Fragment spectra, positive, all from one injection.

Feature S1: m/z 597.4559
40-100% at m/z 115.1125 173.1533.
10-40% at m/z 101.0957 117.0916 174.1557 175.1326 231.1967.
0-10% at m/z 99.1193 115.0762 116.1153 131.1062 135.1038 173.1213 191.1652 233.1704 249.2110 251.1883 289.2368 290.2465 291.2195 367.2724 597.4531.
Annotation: Ion C31H65O10+, likely [M+H]+ of C31H64O10; structure open. Class: Organooxygen compounds. RT 6.6 min.
Assigned peaks: 597.4531 precursor; 367.2724 C18H39O7+; 291.2195 C15H31O5+; 289.2368 C16H33O4+; 251.1883 C12H27O5+; 231.1967 C13H27O3+; 191.1652 C10H23O3+; 175.1326 C9H19O3+; 173.1533 C10H21O2+; 131.1062 C7H15O2+; 117.0916 C6H13O2+; 115.1125 C7H15O+; 101.0957 C6H13O+
Structure candidates for C31H64O10 [M+H]+, most likely first: CCCCOC(C)COC(C)COC(C)COC(C)COC(C)COC(C)COC(C)COC(C)COC(C)CO (0.16); CCCCOCC(C)OCC(C)OCC(C)OCC(C)OCC(C)OCC(C)OCC(C)OCC(C)OCC(C)O (0.15); none of these (0.69)

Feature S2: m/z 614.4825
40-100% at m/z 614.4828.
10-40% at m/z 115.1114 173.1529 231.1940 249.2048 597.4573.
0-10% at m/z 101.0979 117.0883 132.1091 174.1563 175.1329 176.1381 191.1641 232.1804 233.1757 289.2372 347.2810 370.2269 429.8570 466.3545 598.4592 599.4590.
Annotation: Ion C31H68NO10+, likely [M+NH4]+ of C31H64O10; structure open. Class: Organooxygen compounds. RT 6.6 min.
Assigned peaks: 614.4828 precursor; 597.4573 C31H65O10+ (NH3 lost); 289.2372 C16H33O4+; 249.2048 C13H29O4+; 233.1757 C12H25O4+; 231.1940 C13H27O3+; 191.1641 C10H23O3+; 175.1329 C9H19O3+; 173.1529 C10H21O2+; 115.1114 C7H15O+; 101.0979 C6H13O+
Structure candidates for C31H64O10 [M+NH4]+, most likely first: CCCCOCC(C)OCC(C)OCC(C)OCC(C)OCC(C)OCC(C)OCC(C)OCC(C)OCC(C)O (0.23); CCCCOC(C)COC(C)COC(C)COC(C)COC(C)COC(C)COC(C)COC(C)COC(C)CO (0.15); COCCOCC(C)OCC(C)OCC(C)OCC(C)OCC(C)OCC(C)OCC(C)OCC(C)OCC(C)C (0.04); none of these (0.58)

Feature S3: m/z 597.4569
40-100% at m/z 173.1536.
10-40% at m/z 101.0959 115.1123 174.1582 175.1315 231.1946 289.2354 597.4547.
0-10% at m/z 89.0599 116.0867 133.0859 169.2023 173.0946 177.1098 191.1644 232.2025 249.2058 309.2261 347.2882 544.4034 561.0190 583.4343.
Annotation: Ion C31H65O10+, likely [M+H]+ of C31H64O10; structure open. Class: Organooxygen compounds. RT 6.6 min.
Assigned peaks: 597.4547 precursor; 309.2261 C15H33O6+; 289.2354 C16H33O4+; 249.2058 C13H29O4+; 231.1946 C13H27O3+; 191.1644 C10H23O3+; 175.1315 C9H19O3+; 173.1536 C10H21O2+; 173.0946 C12H13O+; 133.0859 C6H13O3+; 115.1123 C7H15O+; 101.0959 C6H13O+; 89.0599 C4H9O2+
Structure candidates for C31H64O10 [M+H]+, most likely first: CCCCOC(C)COC(C)COC(C)COC(C)COC(C)COC(C)COC(C)COC(C)COC(C)CO (0.16); CCCCOCC(C)OCC(C)OCC(C)OCC(C)OCC(C)OCC(C)OCC(C)OCC(C)OCC(C)O (0.15); none of these (0.69)

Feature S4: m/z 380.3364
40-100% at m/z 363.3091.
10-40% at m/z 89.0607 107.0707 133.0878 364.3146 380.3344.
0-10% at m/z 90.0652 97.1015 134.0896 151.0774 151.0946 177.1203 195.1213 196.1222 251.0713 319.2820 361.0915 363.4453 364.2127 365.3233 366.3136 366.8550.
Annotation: [M+NH4]+ of C20H42O5; probably 3,6,9,12-Tetraoxatetracosan-1-ol, CCCCCCCCCCCCOCCOCCOCCOCCO or a near isomer. A better scan would help confirm this. RT 6.7 min.
Assigned peaks: 380.3344 precursor; 363.3091 C20H43O5+ (NH3 lost); 319.2820 C18H39O4+ (C2H7NO lost); 195.1213 C8H19O5+; 107.0707 C4H11O3+; 97.1015 C7H13+
Structure candidates for C20H42O5 [M+NH4]+, most likely first: 3,6,9,12-Tetraoxatetracosan-1-ol, CCCCCCCCCCCCOCCOCCOCCOCCO (0.76); none of these (0.24)

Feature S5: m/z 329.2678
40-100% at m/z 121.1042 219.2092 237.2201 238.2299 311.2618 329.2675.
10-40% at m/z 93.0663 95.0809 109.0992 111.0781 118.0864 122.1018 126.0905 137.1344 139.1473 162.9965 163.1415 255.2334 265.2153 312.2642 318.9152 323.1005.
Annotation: Tentatively the lipid MG 16:1 (C19H36O4, [M+H]+). RT 6.7 min.

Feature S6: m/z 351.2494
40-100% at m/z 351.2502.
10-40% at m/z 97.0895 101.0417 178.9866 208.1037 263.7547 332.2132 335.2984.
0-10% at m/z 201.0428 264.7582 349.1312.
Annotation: Composition C19H36NaO4+; not identified further. Another ion of the same compound would help confirm this. RT 6.7 min.

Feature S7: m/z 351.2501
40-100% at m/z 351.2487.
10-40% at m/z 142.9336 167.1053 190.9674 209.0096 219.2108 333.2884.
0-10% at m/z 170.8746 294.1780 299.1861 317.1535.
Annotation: Composition C19H36NaO4+; not identified further. Another ion of the same compound would help confirm this. RT 6.8 min.

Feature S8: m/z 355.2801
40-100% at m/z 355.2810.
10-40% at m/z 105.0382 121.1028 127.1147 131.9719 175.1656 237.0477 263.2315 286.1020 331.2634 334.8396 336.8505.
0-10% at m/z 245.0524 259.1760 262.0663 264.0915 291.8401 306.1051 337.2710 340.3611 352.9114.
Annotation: Ion formula probably C21H39O4+. A better scan would help confirm this. Much of the strong signal is not assigned to this ion. RT 6.8 min.

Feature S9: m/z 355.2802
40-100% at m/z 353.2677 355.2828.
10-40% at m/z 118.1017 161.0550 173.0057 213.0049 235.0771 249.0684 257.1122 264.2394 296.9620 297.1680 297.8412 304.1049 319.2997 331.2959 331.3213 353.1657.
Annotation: Ion formula probably C21H39O4+. A better scan would help confirm this. Much of the strong signal is not assigned to this ion. RT 6.9 min.

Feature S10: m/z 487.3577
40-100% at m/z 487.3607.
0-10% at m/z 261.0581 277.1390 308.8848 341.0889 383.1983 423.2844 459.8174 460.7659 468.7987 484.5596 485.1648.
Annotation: Ion formula probably C25H52NaO7+. Another ion of the same compound would help confirm this. RT 6.9 min.

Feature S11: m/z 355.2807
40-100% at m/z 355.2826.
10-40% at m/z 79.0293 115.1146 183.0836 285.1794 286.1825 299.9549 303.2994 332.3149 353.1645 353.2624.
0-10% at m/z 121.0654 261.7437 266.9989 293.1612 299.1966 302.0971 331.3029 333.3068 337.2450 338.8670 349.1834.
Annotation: Ion formula probably C21H39O4+. A better scan would help confirm this. RT 6.9 min.

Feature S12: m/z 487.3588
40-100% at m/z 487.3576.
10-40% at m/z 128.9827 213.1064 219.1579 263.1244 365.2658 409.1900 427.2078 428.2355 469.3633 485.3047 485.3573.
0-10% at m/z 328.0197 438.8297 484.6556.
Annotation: Ion formula probably C25H52NaO7+. Another ion of the same compound would help confirm this. RT 6.9 min.

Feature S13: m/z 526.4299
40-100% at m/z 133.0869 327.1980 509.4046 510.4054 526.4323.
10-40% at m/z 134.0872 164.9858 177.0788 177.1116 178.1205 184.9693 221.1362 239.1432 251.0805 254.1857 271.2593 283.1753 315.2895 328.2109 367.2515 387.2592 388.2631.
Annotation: Ion formula probably C27H60NO8+. A better scan would help confirm this. RT 7.0 min.

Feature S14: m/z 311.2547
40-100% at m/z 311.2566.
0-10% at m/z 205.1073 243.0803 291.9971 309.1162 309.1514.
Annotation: Ion formula probably C19H35O3+. A better scan would help confirm this. RT 7.1 min.

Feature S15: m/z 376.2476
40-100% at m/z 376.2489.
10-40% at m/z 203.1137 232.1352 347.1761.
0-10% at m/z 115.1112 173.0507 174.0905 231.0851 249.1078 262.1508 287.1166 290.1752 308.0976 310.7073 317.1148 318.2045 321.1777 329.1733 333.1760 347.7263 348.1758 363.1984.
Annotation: Ion formula probably C22H34NO4+. RT 7.1 min.

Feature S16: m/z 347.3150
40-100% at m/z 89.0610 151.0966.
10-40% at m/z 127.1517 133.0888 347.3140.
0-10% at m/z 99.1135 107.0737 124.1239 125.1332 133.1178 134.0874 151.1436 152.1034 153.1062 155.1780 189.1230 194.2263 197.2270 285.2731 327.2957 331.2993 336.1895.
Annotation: [M+H]+ of C20H42O4; a weak lead is 2-[2-(2-tetradecoxyethoxy)ethoxy]ethanol, CCCCCCCCCCCCCCOCCOCCOCCO or something close to it. Class: Organooxygen compounds. A better scan would help confirm this. RT 7.4 min.
Assigned peaks: 347.3140 precursor; 197.2270 C14H29+; 155.1780 C11H23+; 151.0966 C6H15O4+; 125.1332 C9H17+
Structure candidates for C20H42O4 [M+H]+, most likely first: 2-[2-(2-tetradecoxyethoxy)ethoxy]ethanol, CCCCCCCCCCCCCCOCCOCCOCCO (0.58); none of these (0.42)

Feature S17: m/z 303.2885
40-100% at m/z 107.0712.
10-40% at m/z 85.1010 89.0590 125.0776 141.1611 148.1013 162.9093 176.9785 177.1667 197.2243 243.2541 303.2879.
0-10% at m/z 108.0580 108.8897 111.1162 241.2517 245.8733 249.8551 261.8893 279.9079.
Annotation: Ion C18H39O3+, likely [M+H]+ of C18H38O3; structure open. A better scan would help confirm this. RT 7.4 min.
Assigned peaks: 303.2879 precursor; 241.2517 C16H33O+ (C2H6O2 lost); 197.2243 C14H29+; 111.1162 C8H15+; 107.0712 C4H11O3+; 85.1010 C6H13+
Structure candidates for C18H38O3 [M+H]+, most likely first: 2-(2-tetradecoxyethoxy)ethanol, CCCCCCCCCCCCCCOCCOCCO (0.41); none of these (0.59)

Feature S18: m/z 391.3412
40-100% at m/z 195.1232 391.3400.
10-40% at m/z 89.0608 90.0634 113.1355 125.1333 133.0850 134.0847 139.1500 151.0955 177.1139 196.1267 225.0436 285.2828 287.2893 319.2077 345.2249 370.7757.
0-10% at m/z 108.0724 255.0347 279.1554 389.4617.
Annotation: Ion C22H47O5+, likely [M+H]+ of C22H46O5; structure open. RT 7.4 min.
Assigned peaks: 391.3400 precursor; 195.1232 C8H19O5+; 151.0955 C6H15O4+; 139.1500 C10H19+; 125.1333 C9H17+
Structure candidates for C22H46O5 [M+H]+, most likely first: 2-[2-[2-(2-tetradecoxyethoxy)ethoxy]ethoxy]ethanol, CCCCCCCCCCCCCCOCCOCCOCCOCCO (0.38); 2-[2-[2-(2-tetradecan-6-yloxyethoxy)ethoxy]ethoxy]ethanol, CCCCCCCCC(CCCCC)OCCOCCOCCOCCO (0.08); 1-[2-[2-[2-(2-hexoxyethoxy)ethoxy]ethoxy]ethoxy]octane, CCCCCCCCOCCOCCOCCOCCOCCCCCC (0.06); 2-[2-[2-(2-tetradecan-7-yloxyethoxy)ethoxy]ethoxy]ethanol, CCCCCCCC(CCCCCC)OCCOCCOCCOCCO (0.05); 1-[2-[2-[2-(2-heptoxyethoxy)ethoxy]ethoxy]ethoxy]heptane, CCCCCCCOCCOCCOCCOCCOCCCCCCC (0.04); none of these (0.39)

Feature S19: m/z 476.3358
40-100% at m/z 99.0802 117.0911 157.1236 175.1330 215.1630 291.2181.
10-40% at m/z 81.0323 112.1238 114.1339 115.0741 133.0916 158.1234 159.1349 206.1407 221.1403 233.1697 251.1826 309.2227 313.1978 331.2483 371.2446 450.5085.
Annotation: No annotation. RT 7.5 min.

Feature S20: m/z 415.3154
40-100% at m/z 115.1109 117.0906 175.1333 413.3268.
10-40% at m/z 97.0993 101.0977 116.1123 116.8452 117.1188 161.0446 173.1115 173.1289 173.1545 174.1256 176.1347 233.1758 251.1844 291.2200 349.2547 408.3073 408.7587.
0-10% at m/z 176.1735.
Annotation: By mass alone: 101.0977 C6H13O+. Ranked ion formulas (unconfirmed): C22H43N2O5+ (score 0.19, explains 62%). RT 7.5 min.

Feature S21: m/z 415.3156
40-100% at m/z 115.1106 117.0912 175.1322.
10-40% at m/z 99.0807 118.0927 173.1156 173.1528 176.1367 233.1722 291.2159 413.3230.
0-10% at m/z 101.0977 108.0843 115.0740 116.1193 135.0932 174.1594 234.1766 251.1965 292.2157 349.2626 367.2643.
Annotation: By mass alone: 174.1594 C8H20N3O+, 116.1193 C5H14N3+. Ranked ion formulas (unconfirmed): C22H43N2O5+ (score 0.23, explains 74%). RT 7.6 min.

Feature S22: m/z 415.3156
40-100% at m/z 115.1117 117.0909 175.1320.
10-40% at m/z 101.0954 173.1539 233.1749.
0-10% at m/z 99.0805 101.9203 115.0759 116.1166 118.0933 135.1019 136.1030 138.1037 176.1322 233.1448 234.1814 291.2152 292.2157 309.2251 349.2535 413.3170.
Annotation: Ranked ion formulas (unconfirmed): C22H43N2O5+ (score 0.19, explains 78%). RT 7.6 min.

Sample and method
Source: Homo sapiens
Mass spectrometer: maXis
Run details: material: skin swab, armpit; clinical group: healthy; method: reverse phase C18, positive ESI, Maxis Impact II; time: Week 6
Data set: Lululemon clothes study
